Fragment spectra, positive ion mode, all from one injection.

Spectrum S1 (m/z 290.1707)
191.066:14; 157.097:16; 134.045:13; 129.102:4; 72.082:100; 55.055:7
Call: Ion formula probably C12H24N3O5+. It comes off at 2.4 min.
Structure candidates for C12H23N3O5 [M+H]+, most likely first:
  0.11 CC(C)C(NC(=O)CN)C(=O)NC(C(=O)O)C(C)(C)O (in silico)
  0.04 Vazabitide B, CC(C)C(N)C(=O)NC(C(=O)O)C1CC(O)C(O)CN1
  0.85 not listed

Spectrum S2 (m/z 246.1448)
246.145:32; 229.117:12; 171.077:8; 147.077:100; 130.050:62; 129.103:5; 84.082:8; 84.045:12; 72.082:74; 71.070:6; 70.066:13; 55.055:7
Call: Tentatively H-Val-Gln-OH, CC(C)C(N)C(=O)NC(CCC(N)=O)C(=O)O or a related isomer (C10H19N3O4, [M+H]+). Likely class: Carboxylic acids and derivatives. It comes off at 2.2 min.
Structure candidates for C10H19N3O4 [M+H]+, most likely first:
  0.64 H-Val-Gln-OH, CC(C)C(N)C(=O)NC(CCC(N)=O)C(=O)O
  0.36 not listed

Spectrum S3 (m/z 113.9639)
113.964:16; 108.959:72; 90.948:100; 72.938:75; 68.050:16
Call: Probably not a sample metabolite as such: iron adduct ion, FeC2H4NO+. It comes off at 2.6 min.

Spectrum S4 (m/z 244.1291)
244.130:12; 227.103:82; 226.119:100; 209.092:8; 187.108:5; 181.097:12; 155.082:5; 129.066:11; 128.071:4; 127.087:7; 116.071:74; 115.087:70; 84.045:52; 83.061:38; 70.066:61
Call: Mass differences fit NH3 to 227.103, H2O to 226.119, C5H7NO3 to 115.087. Fragments: 227.103 C10H15N2O4+, 226.119 C10H16N3O3+, 116.071 C5H10NO2+, 115.087 C5H11N2O+. Tentatively glutaminylproline, NC(=O)CCC(N)C(=O)N1CCCC1C(=O)O or a related isomer (C10H17N3O4, [M+H]+). Likely class: Carboxylic acids and derivatives. It comes off at 2.4 min.
Structure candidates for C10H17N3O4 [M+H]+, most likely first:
  0.60 glutaminylproline, NC(=O)CCC(N)C(=O)N1CCCC1C(=O)O
  0.40 not listed

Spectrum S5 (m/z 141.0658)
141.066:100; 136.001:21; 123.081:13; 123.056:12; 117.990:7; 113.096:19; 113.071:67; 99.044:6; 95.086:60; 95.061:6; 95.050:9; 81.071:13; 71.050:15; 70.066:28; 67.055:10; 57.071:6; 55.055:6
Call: Mass differences fit H2O to 123.056, CO to 113.071. Fragments: 123.056 C6H7N2O+, 113.071 C5H9N2O+, 71.050 C4H7O+, 70.066 C4H8N+. Likely formula C6H8N2O2 ([M+H]+, ion C6H9N2O2+). It comes off at 1.9 min.

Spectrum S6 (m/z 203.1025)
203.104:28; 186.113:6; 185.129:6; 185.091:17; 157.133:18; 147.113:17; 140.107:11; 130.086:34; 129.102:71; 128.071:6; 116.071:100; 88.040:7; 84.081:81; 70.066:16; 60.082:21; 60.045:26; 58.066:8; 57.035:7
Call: Mass differences fit C2H2O3 to 129.102. Main product ions: 130.086 C6H12NO2+, 129.102 C6H13N2O+, 116.071 C5H10NO2+, 84.081 C5H10N+. Likely formula C8H14N2O4 ([M+H]+, ion C8H15N2O4+). Likely class: Carboxylic acids and derivatives. It comes off at 2.3 min.
Structure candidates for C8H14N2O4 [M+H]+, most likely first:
  0.49 Ser-Pro, NC(CO)C(=O)N1CCCC1C(=O)O
  0.51 not listed

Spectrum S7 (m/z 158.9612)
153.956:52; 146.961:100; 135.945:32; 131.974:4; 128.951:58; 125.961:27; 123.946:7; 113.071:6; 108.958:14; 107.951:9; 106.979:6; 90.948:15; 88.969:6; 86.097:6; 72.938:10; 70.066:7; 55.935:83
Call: Likely inorganic or metal-containing ion. It comes off at 2.6 min.

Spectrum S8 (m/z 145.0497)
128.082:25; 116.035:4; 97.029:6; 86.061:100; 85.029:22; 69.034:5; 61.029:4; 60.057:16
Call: Mass differences fit C2H4O2 to 85.029. Peaks explained: 97.029 C5H5O2+, 85.029 C4H5O2+, 69.034 C4H5O+, 61.029 C2H5O2+. Ion formula probably C6H9O4+. Some main peaks are unassigned, so the spectrum may be mixed. It comes off at 2.0 min.

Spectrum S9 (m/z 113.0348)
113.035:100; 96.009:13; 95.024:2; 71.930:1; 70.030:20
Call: Mass differences fit NH3 to 96.009, H2O to 95.024, HNCO to 70.030. Assigned ions: 96.009 C4H2NO2+, 95.024 C4H3N2O+, 70.030 C3H4NO+. [M+H]+ of C4H4N2O2, probably Uracil, O=c1cc[nH]c(=O)[nH]1. Likely class: Diazines. It comes off at 2.6 min.
Structure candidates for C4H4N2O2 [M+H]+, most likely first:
  0.79 Uracil, O=c1cc[nH]c(=O)[nH]1
  0.21 not listed

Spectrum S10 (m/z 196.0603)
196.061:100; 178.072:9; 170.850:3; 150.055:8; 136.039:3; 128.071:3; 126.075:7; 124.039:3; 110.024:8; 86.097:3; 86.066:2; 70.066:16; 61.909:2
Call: Mass differences fit CH2O2 to 150.055, C2H4O2 to 136.039. Main product ions: 150.055 C8H8NO2+, 136.039 C7H6NO2+, 110.024 C5H4NO2+. Composition C9H10NO4+; not identified further. May be an in-source fragment. It comes off at 2.2 min.

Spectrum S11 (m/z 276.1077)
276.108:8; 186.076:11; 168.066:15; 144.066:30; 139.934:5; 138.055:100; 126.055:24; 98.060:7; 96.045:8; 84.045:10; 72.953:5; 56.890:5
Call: Mass differences fit C5H8O4 to 144.066. Main product ions: 186.076 C8H12NO4+, 168.066 C8H10NO3+, 144.066 C6H10NO3+, 138.055 C7H8NO2+, 126.055 C6H8NO2+, 84.045 C4H6NO+. Likely N-Acetylmuramic Acid, CC(=O)NC1C(O)OC(CO)C(O)C1OC(C)C(=O)O or a close isomer (C11H19NO8, [M+H-H2O]+). Likely class: Organooxygen compounds. It comes off at 2.7 min.
Structure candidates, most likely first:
  0.46 N-Acetylmuramic Acid, CC(=O)NC1C(O)OC(CO)C(O)C1OC(C)C(=O)O as [M+H-H2O]+
  0.13 CC(O)=NC1C2OCC(O2)C(O)C1OC(C)C(=O)O as [M+H]+
  0.41 not listed

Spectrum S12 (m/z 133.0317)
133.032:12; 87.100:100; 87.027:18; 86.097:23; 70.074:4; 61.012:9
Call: Mass differences fit CH2O2 to 87.027. It comes off at 2.6 min.

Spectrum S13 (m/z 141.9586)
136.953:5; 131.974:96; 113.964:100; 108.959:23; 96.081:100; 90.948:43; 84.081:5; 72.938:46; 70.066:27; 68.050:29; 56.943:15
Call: Likely inorganic or metal-containing ion. It comes off at 2.7 min.

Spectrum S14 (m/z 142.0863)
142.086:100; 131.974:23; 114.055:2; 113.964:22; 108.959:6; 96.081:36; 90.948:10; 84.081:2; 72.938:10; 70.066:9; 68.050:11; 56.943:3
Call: Mass differences fit CH2O2 to 96.081. Fragment formulas: 96.081 C6H10N+, 84.081 C5H10N+, 70.066 C4H8N+, 68.050 C4H6N+. Ion formula probably C7H12NO2+. It comes off at 2.6 min.

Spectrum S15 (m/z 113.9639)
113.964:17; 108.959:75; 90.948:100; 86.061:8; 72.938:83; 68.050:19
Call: Probably not a sample metabolite as such: iron adduct ion, FeC2H4NO+. It comes off at 2.4 min.

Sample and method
Acquired on: Q Exactive
Material: sewage sludge
Method: iterative inclusion list acquisition
Project: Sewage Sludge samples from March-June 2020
